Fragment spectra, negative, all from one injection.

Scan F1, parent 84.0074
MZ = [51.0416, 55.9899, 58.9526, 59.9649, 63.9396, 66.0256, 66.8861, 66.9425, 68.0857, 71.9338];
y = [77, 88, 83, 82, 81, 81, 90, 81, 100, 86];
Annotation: Likely inorganic or metal-containing ion. Confidence 0.65. It comes off at 0.3 min. Energy setting: 30.

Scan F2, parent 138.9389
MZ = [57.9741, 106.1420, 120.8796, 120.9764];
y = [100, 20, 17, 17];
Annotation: Likely inorganic or metal-containing ion. Confidence 0.65. It comes off at 1.2 min. Energy setting: 30.

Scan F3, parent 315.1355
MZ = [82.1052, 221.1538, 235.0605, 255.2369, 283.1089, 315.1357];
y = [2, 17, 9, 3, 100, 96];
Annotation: Precursor loses CH4O to 283.1089. Tentative formulas, best first: C15H24O5P- (69% of fragment height). The first would be C15H25O5P as [M-H]-. Under C15H24O5P-: assigned ions: 283.1089 C14H20O4P-, 221.1538 C14H21O2-. It comes off at 1.2 min. Energy setting: 30.

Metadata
Source: Homo sapiens
Mass spectrometer: Thermo Q Exactive Plus Orbitrap
Method: HILIC, negative mode
Material: jejunum lumen supernatant
Time: time point 9
This injection: factor: Time point 9
Title: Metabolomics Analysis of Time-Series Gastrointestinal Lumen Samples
